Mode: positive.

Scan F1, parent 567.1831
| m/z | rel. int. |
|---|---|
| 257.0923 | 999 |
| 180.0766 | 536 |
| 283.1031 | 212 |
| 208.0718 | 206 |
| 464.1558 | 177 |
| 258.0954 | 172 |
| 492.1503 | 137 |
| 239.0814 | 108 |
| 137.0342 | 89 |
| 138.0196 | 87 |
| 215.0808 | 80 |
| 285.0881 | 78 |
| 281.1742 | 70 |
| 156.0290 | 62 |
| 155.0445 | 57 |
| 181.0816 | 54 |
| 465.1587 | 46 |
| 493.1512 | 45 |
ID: Ion formula probably C26H27N6O9+. tR 7.3 min.
Peaks:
m/z 137.0342 C6H5N2O2+
m/z 155.0445 C6H7N2O3+
m/z 156.0290 C6H6NO4+
m/z 180.0766 C8H10N3O2+
m/z 208.0718 C9H10N3O3+
m/z 215.0808 C12H11N2O2+
m/z 239.0814 C14H11N2O2+
m/z 257.0923 C14H13N2O3+
m/z 283.1031 C11H15N4O5+
m/z 285.0881 C16H9N6+
m/z 464.1558 C23H22N5O6+
m/z 492.1503 C24H22N5O7+ (loss of C2H5NO2)

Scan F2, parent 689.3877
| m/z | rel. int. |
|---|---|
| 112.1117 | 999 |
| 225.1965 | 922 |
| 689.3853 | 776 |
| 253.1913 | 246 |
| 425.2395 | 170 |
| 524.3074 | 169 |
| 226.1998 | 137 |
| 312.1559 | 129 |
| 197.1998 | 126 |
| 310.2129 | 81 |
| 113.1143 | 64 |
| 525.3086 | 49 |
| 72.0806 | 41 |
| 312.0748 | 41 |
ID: C34H53N6O9+; most likely C34H52N6O9 as [M+H]+. No structure assigned. tR 7.4 min.
Peaks:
m/z 72.0806 C4H10N+
m/z 112.1117 C7H14N+
m/z 225.1965 C13H25N2O+
m/z 253.1913 C14H25N2O2+
m/z 310.2129 C16H28N3O3+
m/z 425.2395 C20H33N4O6+
m/z 524.3074 C25H42N5O7+
m/z 689.3853 C34H53N6O9+ precursor

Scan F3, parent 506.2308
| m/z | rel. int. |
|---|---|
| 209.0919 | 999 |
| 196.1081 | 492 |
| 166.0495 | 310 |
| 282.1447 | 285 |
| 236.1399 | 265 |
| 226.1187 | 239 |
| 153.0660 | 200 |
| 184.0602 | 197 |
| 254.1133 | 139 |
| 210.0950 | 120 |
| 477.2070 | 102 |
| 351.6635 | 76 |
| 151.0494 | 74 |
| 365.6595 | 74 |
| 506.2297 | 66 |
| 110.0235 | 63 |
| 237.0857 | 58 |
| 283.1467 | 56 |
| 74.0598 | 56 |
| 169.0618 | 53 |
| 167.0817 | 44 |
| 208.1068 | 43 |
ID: By mass alone: 153.0660 C7H9N2O2+, 110.0235 C5H4NO2+, 74.0598 C3H8NO+. No confident formula. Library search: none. tR 7.6 min.

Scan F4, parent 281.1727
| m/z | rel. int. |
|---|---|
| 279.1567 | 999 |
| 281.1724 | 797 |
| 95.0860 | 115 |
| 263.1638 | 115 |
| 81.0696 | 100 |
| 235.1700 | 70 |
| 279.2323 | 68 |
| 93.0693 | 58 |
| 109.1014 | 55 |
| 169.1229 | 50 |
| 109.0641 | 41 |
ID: C14H26NaO4+; most likely C14H26O4 as [M+Na]+. No structure assigned. tR 7.6 min.

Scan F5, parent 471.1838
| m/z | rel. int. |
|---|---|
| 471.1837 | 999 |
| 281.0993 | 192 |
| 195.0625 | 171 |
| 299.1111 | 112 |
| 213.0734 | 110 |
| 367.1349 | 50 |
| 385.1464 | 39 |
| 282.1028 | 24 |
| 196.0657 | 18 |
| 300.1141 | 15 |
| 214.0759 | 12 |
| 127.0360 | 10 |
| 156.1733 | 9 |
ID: Likely CC(O)CC(=O)OC(C)CC(=O)OC(C)CC(=O)OC(C)CC(=O)OC(C)CC(=O)O (C20H32O11, [M+Na]+). Class: Carboxylic acids and derivatives. tR 7.5 min.
Peaks:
m/z 127.0360 C4H8NaO3+
m/z 195.0625 C8H12NaO4+
m/z 213.0734 C8H14NaO5+
m/z 281.0993 C12H18NaO6+
m/z 299.1111 C14H19O7+
m/z 367.1349 C16H24NaO8+
m/z 385.1464 C16H26NaO9+ (loss of C4H6O2)
m/z 471.1837 C20H32NaO11+ precursor
Ranked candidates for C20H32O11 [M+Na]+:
0.78 CC(O)CC(=O)OC(C)CC(=O)OC(C)CC(=O)OC(C)CC(=O)OC(C)CC(=O)O
0.22 something else

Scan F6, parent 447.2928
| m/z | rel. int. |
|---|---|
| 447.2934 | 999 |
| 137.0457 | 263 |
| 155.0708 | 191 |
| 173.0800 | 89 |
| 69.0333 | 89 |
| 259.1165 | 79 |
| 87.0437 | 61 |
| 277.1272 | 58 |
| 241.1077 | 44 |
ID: By mass alone: 137.0457 C5H5N4O+, 87.0437 C4H7O2+, 69.0333 C4H5O+. No confident formula. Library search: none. tR 7.3 min.

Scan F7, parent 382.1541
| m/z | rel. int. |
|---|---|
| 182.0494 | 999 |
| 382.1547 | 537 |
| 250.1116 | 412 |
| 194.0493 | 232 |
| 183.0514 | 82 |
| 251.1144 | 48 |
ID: Likely CSc1nc(NCC=C(C)C)c2ncn(C3OC(CO)C(O)C3O)c2n1 (C16H23N5O4S, [M+H]+). Class: Purine nucleosides. tR 7.5 min.
Peaks:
m/z 182.0494 C6H8N5S+
m/z 194.0493 C7H8N5S+
m/z 250.1116 C11H16N5S+
m/z 382.1547 C16H24N5O4S+ precursor
Ranked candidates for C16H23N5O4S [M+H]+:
0.74 CSc1nc(NCC=C(C)C)c2ncn(C3OC(CO)C(O)C3O)c2n1
0.26 something else

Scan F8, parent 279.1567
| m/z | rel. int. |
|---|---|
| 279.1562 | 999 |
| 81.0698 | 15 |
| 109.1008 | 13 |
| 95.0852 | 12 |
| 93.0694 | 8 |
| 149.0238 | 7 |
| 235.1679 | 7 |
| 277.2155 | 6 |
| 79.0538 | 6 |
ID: C14H24NaO4+; most likely C14H24O4 as [M+Na]+. No structure assigned. tR 7.4 min.
Peaks:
m/z 79.0538 C6H7+
m/z 81.0698 C6H9+
m/z 93.0694 C7H9+
m/z 95.0852 C7H11+
m/z 109.1008 C8H13+
m/z 279.1562 C14H24NaO4+ precursor

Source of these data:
Acquired on: impact II
Method: positive mode, impact II
Run type: blank
Dataset: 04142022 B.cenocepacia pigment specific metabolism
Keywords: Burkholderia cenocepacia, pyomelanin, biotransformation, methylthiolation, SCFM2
